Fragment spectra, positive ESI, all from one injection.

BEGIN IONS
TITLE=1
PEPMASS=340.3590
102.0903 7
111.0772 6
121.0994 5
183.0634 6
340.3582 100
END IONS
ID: Ion formula probably C22H46NO+. This scan alone may not settle the call. Eluted at 10.0 min.

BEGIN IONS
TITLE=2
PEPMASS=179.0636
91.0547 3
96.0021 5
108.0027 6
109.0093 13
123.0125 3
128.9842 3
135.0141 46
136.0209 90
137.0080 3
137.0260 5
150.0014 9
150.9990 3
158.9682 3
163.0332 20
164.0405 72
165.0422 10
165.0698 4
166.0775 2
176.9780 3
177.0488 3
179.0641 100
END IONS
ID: Tentatively N,N-dimethyl-1,3-benzothiazol-2-amine, CN(C)c1nc2ccccc2s1 (C9H10N2S, [M+H]+). Estimated probability 0.67. Eluted at 3.7 min.
Structure candidates for C9H10N2S [M+H]+, most likely first: N,N-dimethyl-1,3-benzothiazol-2-amine, CN(C)c1nc2ccccc2s1 67%; other 33%
Fragment ions: 135.0141 C7H5NS+•; 136.0209 C7H6NS+ (loss of C2H5N); 163.0332 C8H7N2S+ (loss of CH4); 164.0405 C8H8N2S+•; 179.0641 C9H11N2S+ (precursor)

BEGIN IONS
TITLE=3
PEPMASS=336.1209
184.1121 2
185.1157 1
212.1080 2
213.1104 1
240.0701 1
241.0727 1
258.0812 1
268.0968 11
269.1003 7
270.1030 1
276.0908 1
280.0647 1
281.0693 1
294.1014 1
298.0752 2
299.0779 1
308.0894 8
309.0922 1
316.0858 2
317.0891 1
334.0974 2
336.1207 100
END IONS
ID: Likely Coumarin 314, CCOC(=O)c1cc2cc3c4c(c2oc1=O)CCCN4CCC3 (C18H19NO4, [M+Na]+). Likely class: Coumarins and derivatives. Another ion of the same compound would help confirm this. Estimated probability 0.84. Eluted at 5.9 min.
Fragment ions: 184.1121 C13H14N+; 212.1080 C14H14NO+; 268.0968 C16H14NO3+ (piece *C(=O)c1cc2cc3c4c(c2oc1=O)CCCN4CCC3); 308.0894 C16H15NNaO4+ (loss of C2H4); 336.1207 C18H19NNaO4+ (precursor)

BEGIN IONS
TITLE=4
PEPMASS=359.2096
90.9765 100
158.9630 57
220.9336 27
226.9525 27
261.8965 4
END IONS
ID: Ion formula probably C22H28N2NaO+. Some main peaks are unassigned, so the spectrum may be mixed. Eluted at 0.2 min.

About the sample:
MS platform: maXis
Sample metadata: run type: standard; method: C18 positive ESI maXis; material: standard mix
Title: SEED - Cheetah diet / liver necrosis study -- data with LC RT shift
